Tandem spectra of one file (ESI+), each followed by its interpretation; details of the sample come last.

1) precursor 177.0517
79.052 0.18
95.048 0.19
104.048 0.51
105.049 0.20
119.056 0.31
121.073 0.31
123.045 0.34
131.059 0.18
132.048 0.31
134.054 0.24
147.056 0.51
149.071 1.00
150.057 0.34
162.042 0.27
Composition C8H10NaO3+; not identified further. This ion alone may not settle the call. Elutes at 2.6 min.

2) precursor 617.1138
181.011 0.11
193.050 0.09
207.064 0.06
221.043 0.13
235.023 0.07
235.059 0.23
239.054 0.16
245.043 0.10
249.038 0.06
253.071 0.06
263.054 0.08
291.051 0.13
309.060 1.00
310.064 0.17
Possibly a dimer of the ion at 309.060. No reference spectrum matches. Candidate ion formulas, none certain: C26H26NaO16+ 0.10. Elutes at 2.7 min.

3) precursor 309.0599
83.012 0.23 (C4H3O2+)
151.037 0.35
153.017 0.54 (C7H5O4+)
161.059 0.32 (C10H9O2+)
179.033 0.34 (C9H7O4+)
181.012 1.00 (C8H5O5+)
183.026 0.23
189.055 0.24 (C11H9O3+)
193.049 0.49 (C10H9O4+)
207.027 0.29 (C10H7O5+)
207.064 0.34 (C11H11O4+)
223.059 0.22 (C11H11O5+ (loss of C3H2O3))
235.059 0.39 (C12H11O5+ (loss of C2H2O3))
239.055 0.88 (C11H11O6+ (loss of C3H2O2))
Best ion formula, uncertain: C14H13O8+. Confidence 0.78. Elutes at 2.7 min.

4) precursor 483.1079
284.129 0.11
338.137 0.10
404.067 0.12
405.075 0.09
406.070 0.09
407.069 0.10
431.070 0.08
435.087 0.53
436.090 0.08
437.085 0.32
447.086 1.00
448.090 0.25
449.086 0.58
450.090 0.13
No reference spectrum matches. Candidate ion formulas, none certain: C24H18F3N4O2S+ 0.22. Mass differences fit 2 H2O to 447.086. Elutes at 3.1 min.

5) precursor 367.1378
83.012 0.11 (C4H3O2+)
189.088 0.22
192.074 0.13
209.077 0.13
213.091 0.20 (C14H13O2+)
231.101 1.00 (C14H15O3+)
232.105 0.16
257.116 0.29 (C16H17O3+)
273.073 0.35 (C15H13O5+ (loss of C3H10O3))
275.092 0.12 (C15H15O5+ (loss of C3H8O3))
285.113 0.45
286.119 0.11
313.106 0.23 (C18H17O5+ (loss of 3 H2O))
331.119 0.11
Best ion formula, uncertain: C18H23O8+. Confidence 0.80. Elutes at 3.1 min.

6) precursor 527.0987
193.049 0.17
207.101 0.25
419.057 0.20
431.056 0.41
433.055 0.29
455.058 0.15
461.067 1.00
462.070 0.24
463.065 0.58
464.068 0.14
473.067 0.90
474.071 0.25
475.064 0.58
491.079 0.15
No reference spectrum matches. Candidate ion formulas, none certain: C17H23N2O17+ 0.16. Mass differences fit 2 H2O to 491.079, 3 H2O to 473.067. Elutes at 3.1 min.

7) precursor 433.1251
131.049 0.08 (C9H7O+)
177.040 0.08
192.065 0.68 (C10H10NO3+)
193.068 0.08
220.060 0.25 (C11H10NO4+)
221.064 0.05
233.031 0.05
248.055 1.00 (C12H10NO5+)
249.058 0.15
397.103 0.05 (C20H17N2O7+ (loss of 2 H2O))
[M+H]+ of C20H20N2O9; a weak lead is Trichodermamide A, COc1ccc2cc(NC(=O)C3=NOC4C(O)C=CC(O)C4(O)C3)c(=O)oc2c1OC or something close to it. Confidence 0.58. Elutes at 3.2 min.
Possible structures for C20H20N2O9 [M+H]+ (probability): Trichodermamide A, COc1ccc2cc(NC(=O)C3=NOC4C(O)C=CC(O)C4(O)C3)c(=O)oc2c1OC 16% | COc1ccc2cc(OC(=O)C3=NOC4C(O)C=CC(O)C4(O)C3)c(=O)[nH]c2c1OC 13% | not listed 71%

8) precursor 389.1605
130.064 1.00 (C9H8N+)
131.067 0.10
157.075 0.19 (C10H9N2+)
159.091 0.08 (C10H11N2+)
205.131 0.08
242.091 0.11 (C13H12N3O2+)
343.155 0.04 (C21H19N4O+ (loss of CH2O2))
371.150 0.04 (C22H19N4O2+ (loss of H2O))
C22H21N4O3+; most likely C22H20N4O3 as [M+H]+. No structure assigned. Class: Indoles and derivatives. Confidence 0.85. Elutes at 3.2 min.
Possible structures for C22H20N4O3 [M+H]+ (probability): O=C1NC(Cc2c[nH]c3ccccc23)C(=O)N2C1CC1(O)c3ccccc3NC21 39% | not listed 61%

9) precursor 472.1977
130.064 0.20 (C9H8N+)
183.090 0.13 (C12H11N2+)
199.086 0.09 (C12H11N2O+)
211.085 1.00 (C13H11N2O+)
212.089 0.18
244.070 0.04 (C12H10N3O3+)
454.186 0.07 (C26H29KN3O2+ (loss of H2O))
Best ion formula, uncertain: C26H31KN3O3+. This ion alone may not settle the call. Confidence 0.58. Elutes at 3.3 min.

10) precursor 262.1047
91.052 0.22
135.080 0.37 (C9H11O+)
175.073 0.22
179.069 0.85 (C10H11O3+ (loss of C4H5NO))
180.074 0.21
189.089 0.35 (C12H13O2+ (loss of C2H3NO2))
190.096 0.22
204.079 0.39
218.093 1.00 (C13H14O3+•)
219.101 0.57 (C13H15O3+ (loss of HNCO))
221.081 0.25 (C12H13O4+ (loss of C2H3N))
245.081 0.52 (C14H13O4+ (loss of NH3))
248.068 0.68
249.071 0.26
Best ion formula, uncertain: C14H16NO4+. This scan alone may not settle the call. Confidence 0.59. Elutes at 3.3 min.

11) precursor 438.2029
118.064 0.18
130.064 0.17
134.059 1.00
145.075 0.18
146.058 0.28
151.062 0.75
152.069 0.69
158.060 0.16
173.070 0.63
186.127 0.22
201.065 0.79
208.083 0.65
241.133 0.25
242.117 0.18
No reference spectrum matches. Candidate ion formulas, none certain: C24H28N3O5+ 0.23. Elutes at 3.3 min.

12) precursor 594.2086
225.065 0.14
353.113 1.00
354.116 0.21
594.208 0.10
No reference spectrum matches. Candidate ion formulas, none certain: C28H37NO11P+ 0.09. Elutes at 3.3 min.

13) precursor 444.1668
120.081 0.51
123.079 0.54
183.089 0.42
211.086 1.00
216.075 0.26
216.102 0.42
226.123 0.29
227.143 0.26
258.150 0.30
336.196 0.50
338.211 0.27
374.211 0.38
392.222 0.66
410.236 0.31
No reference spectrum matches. No confident formula. Small ions: 120.081 C8H10N+. Often a marker: 120.081 (phenylalanine immonium); isomers are possible. Elutes at 3.3 min.

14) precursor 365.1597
109.100 0.14 (C8H13+)
123.079 0.22 (C8H11O+)
137.095 1.00 (C9H13O+)
138.098 0.13
165.090 0.45 (C10H13O2+)
191.034 0.62 (C10H7O4+)
191.069 0.10 (C11H11O3+)
209.043 0.12 (C10H9O5+)
269.117 0.28 (C17H17O3+ (loss of C2H8O4))
283.131 0.11 (C18H19O3+ (loss of CH6O4))
287.127 0.35 (C17H19O4+ (loss of C2H6O3))
305.140 0.10
311.127 0.22 (C19H19O4+ (loss of 3 H2O))
329.138 0.16 (C19H21O5+ (loss of 2 H2O))
C19H25O7+; most likely C19H24O7 as [M+H]+. No structure assigned. Confidence 0.81. Elutes at 3.4 min.

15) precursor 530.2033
120.042 0.10
205.048 0.25 (C11H9O4+)
211.085 0.67 (C13H11N2O+)
212.089 0.16
231.064 0.11
237.108 0.09 (C8H17N2O6+)
242.093 1.00
243.094 0.20
254.091 0.43 (C14H12N3O2+)
255.097 0.13 (C11H15N2O5+)
282.124 0.08
369.132 0.21
452.172 0.21 (C26H22N5O3+ (loss of C2H6O3))
453.176 0.15
C28H28N5O6+; most likely C28H27N5O6 as [M+H]+. No structure assigned. Class: Diazanaphthalenes. Confidence 0.75. Elutes at 3.4 min.
Possible structures for C28H27N5O6 [M+H]+ (probability): Fumiquinazoline N, CC(=O)N1C2N(C(=O)C13CC3)c1ccccc1C2(O)CC1C(=O)N(C)C(C)(O)c2nc3ccccc3c(=O)n21 38% | not listed 62%

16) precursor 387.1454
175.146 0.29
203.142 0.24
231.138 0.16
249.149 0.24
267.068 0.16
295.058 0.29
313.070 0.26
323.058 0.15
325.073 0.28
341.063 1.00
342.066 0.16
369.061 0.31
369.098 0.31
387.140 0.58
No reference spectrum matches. No confident formula. Elutes at 3.4 min.

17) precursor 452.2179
130.064 0.13 (C9H8N+)
134.059 0.54 (C8H8NO+)
145.075 0.15 (C9H9N2+)
146.060 0.14 (C9H8NO+)
165.078 0.72 (C9H11NO2+•)
166.085 1.00 (C9H12NO2+)
173.070 0.32 (C10H9N2O+)
186.126 0.16 (C13H16N+)
192.065 0.11 (C10H10NO3+)
201.065 0.59 (C11H9N2O2+)
222.099 0.43 (C11H14N2O3+•)
241.133 0.18 (C15H17N2O+)
242.118 0.12 (C15H16NO2+)
383.148 0.11
Best ion formula, uncertain: C25H30N3O5+. Confidence 0.60. Elutes at 3.4 min.

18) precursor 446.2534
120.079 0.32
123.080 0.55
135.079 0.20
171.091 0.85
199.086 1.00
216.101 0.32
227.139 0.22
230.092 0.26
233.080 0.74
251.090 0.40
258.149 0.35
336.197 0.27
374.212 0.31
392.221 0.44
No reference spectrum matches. No confident formula. Mass differences fit 3 H2O to 392.221. Elutes at 3.4 min.

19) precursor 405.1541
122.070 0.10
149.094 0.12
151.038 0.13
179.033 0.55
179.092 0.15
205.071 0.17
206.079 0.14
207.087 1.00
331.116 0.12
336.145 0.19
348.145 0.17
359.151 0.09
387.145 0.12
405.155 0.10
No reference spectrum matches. Candidate ion formulas, none certain: C22H21N4O4+ 0.21. Elutes at 3.4 min.

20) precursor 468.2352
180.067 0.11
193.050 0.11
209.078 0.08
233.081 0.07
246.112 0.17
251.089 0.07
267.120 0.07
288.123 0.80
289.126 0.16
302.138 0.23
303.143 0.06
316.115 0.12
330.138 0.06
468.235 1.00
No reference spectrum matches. No confident formula. Elutes at 3.4 min.

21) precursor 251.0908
119.085 0.04 (C9H11+)
147.080 0.06 (C10H11O+)
191.069 0.15 (C11H11O3+ (loss of C2H4O2))
203.033 0.07 (C11H7O4+ (loss of C2H8O))
205.086 0.24 (C12H13O3+ (loss of CH2O2))
215.071 0.06 (C13H11O3+ (loss of 2 H2O))
218.059 0.05
233.080 1.00 (C13H13O4+ (loss of H2O))
234.083 0.13
251.091 0.10 (C13H15O5+ precursor)
[M+H]+ of C13H14O5; best candidate, uncertain: Citrinin, CC1=C2C(=COC(C)C2C)C(=O)C(C(=O)O)=C1O. Class: Benzopyrans. Confidence 0.50. Elutes at 3.5 min.
Possible structures for C13H14O5 [M+H]+ (probability): Citrinin, CC1=C2C(=COC(C)C2C)C(=O)C(C(=O)O)=C1O 50% | not listed 50%

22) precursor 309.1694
105.069 0.19 (C8H9+)
107.085 0.29 (C8H11+)
109.099 0.19
121.100 0.39 (C9H13+)
125.022 0.94 (C6H5O3+)
125.094 0.16
133.099 0.64
141.053 1.00 (C7H9O3+)
151.110 0.18 (C10H15O+)
153.055 0.20 (C8H9O3+)
165.054 0.27 (C9H9O3+)
169.048 0.33 (C8H9O4+)
181.085 0.25 (C10H13O3+)
223.095 0.35 (C12H15O4+ (loss of C5H10O))
C17H25O5+; most likely C17H24O5 as [M+H]+. No structure assigned. Confidence 0.80. Elutes at 3.5 min.

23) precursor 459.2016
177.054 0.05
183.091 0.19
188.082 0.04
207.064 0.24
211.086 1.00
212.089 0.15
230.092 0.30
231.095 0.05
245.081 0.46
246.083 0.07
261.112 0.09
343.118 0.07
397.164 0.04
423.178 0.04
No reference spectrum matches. No confident formula. Elutes at 3.6 min.

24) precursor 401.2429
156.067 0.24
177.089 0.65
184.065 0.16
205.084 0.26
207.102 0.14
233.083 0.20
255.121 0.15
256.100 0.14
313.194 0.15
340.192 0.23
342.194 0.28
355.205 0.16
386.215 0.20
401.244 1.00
Best ion formula, uncertain: C23H33N2O4+. Elutes at 3.6 min.

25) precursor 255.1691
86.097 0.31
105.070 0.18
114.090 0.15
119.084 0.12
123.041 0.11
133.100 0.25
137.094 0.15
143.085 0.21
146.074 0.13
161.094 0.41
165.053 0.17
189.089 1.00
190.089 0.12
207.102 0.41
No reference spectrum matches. Candidate ion formulas, none certain: C13H23N2O3+ 0.15. Small ions: 105.070 C8H9+, 86.097 C5H12N+. Often a marker: 86.097 (leucine or isoleucine immonium); isomers are possible. Elutes at 3.6 min.

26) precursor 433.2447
91.054 0.16 (C7H7+)
120.080 0.29 (C8H10N+)
135.080 0.20 (C9H11O+)
136.075 1.00 (C8H10NO+)
143.116 0.22 (C7H15N2O+)
171.112 0.24 (C8H15N2O2+)
171.148 0.16 (C9H19N2O+)
173.132 0.19 (C13H17+)
207.112 0.45 (C11H15N2O2+)
209.131 0.21 (C16H17+)
235.107 0.34 (C12H15N2O3+)
235.145 0.34 (C13H19N2O2+)
263.137 0.16 (C14H19N2O3+)
264.139 0.32
C22H33N4O5+; most likely C22H32N4O5 as [M+H]+. No structure assigned. Class: Carboxylic acids and derivatives. This scan alone may not settle the call. Confidence 0.86. Elutes at 3.7 min.
Possible structures for C22H32N4O5 [M+H]+ (probability): CC1NC(=O)C(Cc2ccc(O)cc2)NC(=O)C(C(C)C)NC(=O)C(C(C)C)NC1=O (in silico) 7% | CC1NC(=O)C(C(C)C)NC(=O)C(C(C)C)NC(=O)C(Cc2ccc(O)cc2)NC1=O (in silico) 6% | not listed 87%

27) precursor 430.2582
91.053 0.25 (C7H7+)
120.080 1.00 (C8H10N+)
135.079 0.42 (C9H11O+)
136.075 0.63 (C8H10NO+)
161.095 0.35 (C11H13O+)
173.131 0.34 (C13H17+)
207.114 0.39
209.133 0.45 (C16H17+)
235.110 0.28 (C17H15O+)
252.137 0.34 (C17H18NO+)
264.138 0.77
266.153 0.24 (C18H20NO+)
320.201 0.37 (C22H26NO+)
376.227 0.31 (C25H30NO2+ (loss of 3 H2O))
Best ion formula, uncertain: C25H36NO5+. Confidence 0.61. Elutes at 3.7 min.

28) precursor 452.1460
146.023 0.05
193.049 0.07 (C10H9O4+)
196.059 0.62 (C9H10NO4+)
197.065 0.05
211.087 0.14 (C13H11N2O+)
225.065 1.00 (C13H9N2O2+)
226.068 0.16
242.091 0.15 (C13H12N3O2+)
450.226 0.96
Best ion formula, uncertain: C23H22N3O7+. Class: Benzene and substituted derivatives. Confidence 0.58. Elutes at 3.7 min.
Possible structures for C23H21N3O7 [M+H]+ (probability): COC(=O)c1cc(O)c(OC)c(OC)c1NC(=O)c1ccccc1NC(=O)c1cccnc1 (in silico) 5% | COC(=O)c1c(O)cc(OC)c(OC)c1NC(=O)c1ccccc1NC(=O)c1cccnc1 (in silico) 5% | COc1cc(C(=O)O)c(NC(=O)c2ccccc2NC(=O)c2cccnc2)c(OC)c1OC (in silico) 4% | not listed 86%

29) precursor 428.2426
91.053 0.33 (C7H7+)
120.080 0.22 (C8H10N+)
146.059 0.18 (C9H8NO+)
171.116 0.15 (C13H15+)
173.131 0.24 (C13H17+)
188.071 0.18 (C11H10NO2+)
199.110 0.21 (C14H15O+)
207.067 0.15 (C14H9NO+•)
225.066 1.00
264.135 0.34 (C18H18NO+)
266.151 0.31 (C18H20NO+)
296.164 0.20 (C19H22NO2+)
336.194 0.28 (C22H26NO2+ (loss of C3H8O3))
381.169 0.47
Best ion formula, uncertain: C25H34NO5+. This scan alone may not settle the call. Confidence 0.77. Elutes at 3.7 min.
Possible structures for C25H33NO5 [M+H]+ (probability): Cytochalasin Z15, CC(=O)C(O)C(C)CC=CC1C(O)C(C)=C(C)C2C(Cc3ccccc3)NC(=O)C12O 22% | Cytochalasin Z13, CC1=C(C)C2C(Cc3ccccc3)NC(=O)C2(O)C(C=CCC(C)C(=O)C(C)O)C1O 6% | Cytochalasin Z11, C=C1C(C)C2C(Cc3ccccc3)NC(=O)C2(O)C(C=CCC(C)C(=O)C(C)O)C1O 3% | not listed 69%

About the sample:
Sample origin: Aspergillus terreus
MS platform: impact HD
Preparation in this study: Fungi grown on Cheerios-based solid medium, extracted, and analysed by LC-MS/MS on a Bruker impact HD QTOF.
Material: fungal culture extract
Medium: Cheerios-based medium
Title: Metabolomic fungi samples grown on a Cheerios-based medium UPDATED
Tags: Metabolomic, fungi, Microbes, Cheerios
